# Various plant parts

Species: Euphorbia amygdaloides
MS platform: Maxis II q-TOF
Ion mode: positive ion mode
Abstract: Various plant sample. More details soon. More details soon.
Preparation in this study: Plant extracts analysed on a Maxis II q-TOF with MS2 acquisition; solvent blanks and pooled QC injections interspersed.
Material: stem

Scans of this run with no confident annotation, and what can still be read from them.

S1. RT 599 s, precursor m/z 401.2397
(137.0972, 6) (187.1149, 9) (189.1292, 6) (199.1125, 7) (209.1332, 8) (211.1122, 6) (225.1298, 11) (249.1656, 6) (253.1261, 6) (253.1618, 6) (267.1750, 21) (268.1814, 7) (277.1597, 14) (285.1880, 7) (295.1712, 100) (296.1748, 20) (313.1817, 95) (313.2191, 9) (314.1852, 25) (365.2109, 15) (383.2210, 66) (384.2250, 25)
Probably not a sample metabolite as such: calcium adduct ion, CaC18H39N3O2S+. (p = 0.55)

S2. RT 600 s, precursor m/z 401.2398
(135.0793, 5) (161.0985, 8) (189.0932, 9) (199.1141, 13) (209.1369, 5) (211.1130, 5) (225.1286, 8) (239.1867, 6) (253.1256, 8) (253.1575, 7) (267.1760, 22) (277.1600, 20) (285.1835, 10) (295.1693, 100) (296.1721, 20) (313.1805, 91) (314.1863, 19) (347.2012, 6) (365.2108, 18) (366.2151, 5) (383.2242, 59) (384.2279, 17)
Probably not a sample metabolite as such: calcium adduct ion, CaC18H39N3O2S+. (p = 0.55)

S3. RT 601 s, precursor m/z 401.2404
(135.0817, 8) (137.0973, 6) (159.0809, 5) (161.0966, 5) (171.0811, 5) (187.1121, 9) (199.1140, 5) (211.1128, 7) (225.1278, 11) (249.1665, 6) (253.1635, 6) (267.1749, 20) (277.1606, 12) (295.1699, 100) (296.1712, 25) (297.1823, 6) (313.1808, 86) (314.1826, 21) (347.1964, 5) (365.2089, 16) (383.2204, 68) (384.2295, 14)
Probably not a sample metabolite as such: calcium adduct ion, CaC18H39N3O2S+. (p = 0.55)

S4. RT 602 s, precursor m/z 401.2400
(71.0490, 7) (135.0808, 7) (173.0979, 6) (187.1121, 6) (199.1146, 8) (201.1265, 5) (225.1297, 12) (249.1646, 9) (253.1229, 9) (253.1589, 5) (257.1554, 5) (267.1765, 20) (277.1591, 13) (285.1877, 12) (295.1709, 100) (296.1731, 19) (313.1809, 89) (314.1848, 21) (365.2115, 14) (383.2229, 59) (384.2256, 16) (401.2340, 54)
Probably not a sample metabolite as such: calcium adduct ion, CaC18H39N3O2S+. (p = 0.55)

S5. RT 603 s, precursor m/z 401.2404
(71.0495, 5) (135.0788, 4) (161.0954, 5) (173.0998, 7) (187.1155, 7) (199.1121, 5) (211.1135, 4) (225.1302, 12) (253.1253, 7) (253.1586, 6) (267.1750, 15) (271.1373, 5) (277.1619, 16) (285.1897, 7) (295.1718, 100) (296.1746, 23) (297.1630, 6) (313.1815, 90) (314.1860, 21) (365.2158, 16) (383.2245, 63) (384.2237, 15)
Probably not a sample metabolite as such: calcium adduct ion, CaC18H39N3O2S+. (p = 0.55)

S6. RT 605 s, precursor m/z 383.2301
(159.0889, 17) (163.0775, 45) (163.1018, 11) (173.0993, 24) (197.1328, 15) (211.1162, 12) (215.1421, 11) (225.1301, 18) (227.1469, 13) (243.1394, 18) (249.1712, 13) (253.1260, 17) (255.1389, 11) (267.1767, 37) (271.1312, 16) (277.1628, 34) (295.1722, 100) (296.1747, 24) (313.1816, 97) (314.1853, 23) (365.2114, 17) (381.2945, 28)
No confident match or formula.

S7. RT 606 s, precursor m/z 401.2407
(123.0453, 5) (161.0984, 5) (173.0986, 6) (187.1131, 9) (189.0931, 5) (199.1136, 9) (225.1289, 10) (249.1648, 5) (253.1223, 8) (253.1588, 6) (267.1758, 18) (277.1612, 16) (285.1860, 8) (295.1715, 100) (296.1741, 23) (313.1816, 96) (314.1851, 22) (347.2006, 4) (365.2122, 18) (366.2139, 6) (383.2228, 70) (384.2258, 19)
Probably not a sample metabolite as such: calcium adduct ion, CaC18H39N3O2S+. (p = 0.55)

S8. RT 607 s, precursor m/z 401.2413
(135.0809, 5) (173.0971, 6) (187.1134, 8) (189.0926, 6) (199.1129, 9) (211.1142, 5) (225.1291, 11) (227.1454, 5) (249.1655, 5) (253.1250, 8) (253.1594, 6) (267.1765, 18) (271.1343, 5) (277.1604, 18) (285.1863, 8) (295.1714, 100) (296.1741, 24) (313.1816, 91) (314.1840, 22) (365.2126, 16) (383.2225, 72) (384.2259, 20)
Probably not a sample metabolite as such: calcium adduct ion, CaC18H39N3O2S+. (p = 0.55)

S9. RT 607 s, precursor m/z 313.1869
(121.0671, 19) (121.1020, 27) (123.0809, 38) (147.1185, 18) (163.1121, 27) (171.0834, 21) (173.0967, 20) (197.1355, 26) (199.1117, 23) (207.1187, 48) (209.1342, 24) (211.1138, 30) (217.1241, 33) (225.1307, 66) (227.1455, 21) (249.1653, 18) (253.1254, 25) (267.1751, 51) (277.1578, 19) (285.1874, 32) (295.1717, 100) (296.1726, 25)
Fragments with one fitting formula: 121.1020 C9H13+.

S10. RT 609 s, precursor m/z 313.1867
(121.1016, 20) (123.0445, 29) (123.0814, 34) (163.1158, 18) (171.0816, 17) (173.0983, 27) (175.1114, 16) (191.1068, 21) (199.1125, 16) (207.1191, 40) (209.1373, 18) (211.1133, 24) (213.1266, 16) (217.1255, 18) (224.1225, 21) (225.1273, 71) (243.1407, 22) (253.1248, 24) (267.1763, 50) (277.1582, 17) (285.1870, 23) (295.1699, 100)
Fragments with one fitting formula: 121.1016 C9H13+.

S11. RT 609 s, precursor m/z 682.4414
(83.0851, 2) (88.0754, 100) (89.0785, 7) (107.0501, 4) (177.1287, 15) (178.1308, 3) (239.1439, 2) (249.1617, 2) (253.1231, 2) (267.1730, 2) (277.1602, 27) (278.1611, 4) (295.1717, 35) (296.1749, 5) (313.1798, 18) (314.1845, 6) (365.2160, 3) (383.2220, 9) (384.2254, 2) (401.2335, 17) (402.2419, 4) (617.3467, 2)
Fragments with one fitting formula: 88.0754 C4H10NO+. Candidate ion formulas, none certain: C37H65NO8P+ 0.18.

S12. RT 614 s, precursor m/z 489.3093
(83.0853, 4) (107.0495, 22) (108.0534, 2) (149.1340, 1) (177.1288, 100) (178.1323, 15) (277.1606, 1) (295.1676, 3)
Candidate ion formulas, none certain: C31H41N2O3+ 0.09.

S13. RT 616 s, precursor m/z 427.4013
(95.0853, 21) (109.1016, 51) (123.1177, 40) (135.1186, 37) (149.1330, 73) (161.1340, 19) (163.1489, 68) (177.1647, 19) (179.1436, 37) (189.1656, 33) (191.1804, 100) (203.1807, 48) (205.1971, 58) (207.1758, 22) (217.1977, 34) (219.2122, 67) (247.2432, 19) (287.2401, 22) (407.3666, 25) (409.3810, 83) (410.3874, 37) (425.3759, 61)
Fragments with one fitting formula: 163.1489 C12H19+, 149.1330 C11H17+, 123.1177 C9H15+, 109.1016 C8H13+.

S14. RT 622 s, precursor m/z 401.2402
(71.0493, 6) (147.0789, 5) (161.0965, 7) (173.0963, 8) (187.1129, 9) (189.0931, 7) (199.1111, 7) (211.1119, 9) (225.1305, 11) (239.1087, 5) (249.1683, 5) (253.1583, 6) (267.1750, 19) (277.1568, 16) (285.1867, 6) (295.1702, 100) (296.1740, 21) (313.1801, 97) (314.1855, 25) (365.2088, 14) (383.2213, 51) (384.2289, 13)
Probably not a sample metabolite as such: calcium adduct ion, CaC18H39N3O2S+. (p = 0.55)

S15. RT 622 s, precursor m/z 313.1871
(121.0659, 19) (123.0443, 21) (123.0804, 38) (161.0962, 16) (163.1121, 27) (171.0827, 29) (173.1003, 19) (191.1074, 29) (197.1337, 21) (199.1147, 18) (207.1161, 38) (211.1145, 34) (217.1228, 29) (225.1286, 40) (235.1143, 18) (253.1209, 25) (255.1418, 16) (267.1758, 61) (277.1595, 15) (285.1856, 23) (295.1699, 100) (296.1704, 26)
Unknown.
